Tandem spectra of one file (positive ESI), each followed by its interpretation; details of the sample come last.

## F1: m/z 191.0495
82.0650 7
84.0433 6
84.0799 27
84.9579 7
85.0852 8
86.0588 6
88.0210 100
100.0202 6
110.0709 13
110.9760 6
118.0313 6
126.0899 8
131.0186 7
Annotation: Ion C6H11N2O3S+, likely [M+H]+ of C6H10N2O3S; structure open. Likely class: Carboxylic acids and derivatives. RT = 0.7 min.
Structure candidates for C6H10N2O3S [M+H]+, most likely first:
- 2-[[(4R)-1,3-thiazolidine-4-carbonyl]amino]acetic acid, O=C(O)CNC(=O)C1CSCN1 (in silico), p=0.12
- not listed, p=0.88
Annotated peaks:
- 118.0313 C4H8NOS+ loss of C2H3NO2
- 88.0210 C3H6NS+
- 84.0799 C5H10N+
- 84.0433 C4H6NO+
- 82.0650 C5H8N+

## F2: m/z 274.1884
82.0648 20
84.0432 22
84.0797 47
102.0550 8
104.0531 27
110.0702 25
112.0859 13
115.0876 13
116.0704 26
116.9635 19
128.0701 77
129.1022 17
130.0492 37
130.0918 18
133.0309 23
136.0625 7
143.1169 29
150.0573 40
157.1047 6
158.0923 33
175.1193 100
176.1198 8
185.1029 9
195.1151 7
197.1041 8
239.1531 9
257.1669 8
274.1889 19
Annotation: Low-mass fragments fit 129.1022 C6H13N2O+, 112.0859 C5H10N3+, 110.0702 C5H8N3+, 84.0797 C5H10N+, 82.0648 C5H8N+. Candidate ion formulas, none certain: C11H24N5O3+, score 0.14. RT = 0.8 min

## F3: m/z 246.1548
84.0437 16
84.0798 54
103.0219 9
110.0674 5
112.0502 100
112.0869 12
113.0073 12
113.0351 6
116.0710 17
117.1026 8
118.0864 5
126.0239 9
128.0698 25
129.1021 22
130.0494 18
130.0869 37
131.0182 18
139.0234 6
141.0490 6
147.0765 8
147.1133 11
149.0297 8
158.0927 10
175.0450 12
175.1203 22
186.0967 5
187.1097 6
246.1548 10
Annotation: Low-mass fragments fit 130.0869 C6H12NO2+, 129.1021 C6H13N2O+, 117.1026 C5H13N2O+, 112.0502 C4H6N3O+, 84.0798 C5H10N+. RT = 0.7 min

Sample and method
Species: Kyphosus hawaiiensis
Mass spectrometer: maXis
Preparation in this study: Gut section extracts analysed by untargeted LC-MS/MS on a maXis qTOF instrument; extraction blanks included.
Material: pyloric caeca
Setting: wild-caught
Treatment: wild diet
Project: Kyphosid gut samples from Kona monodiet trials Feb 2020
Tags: fish, seaweed, digestion, metabolomics
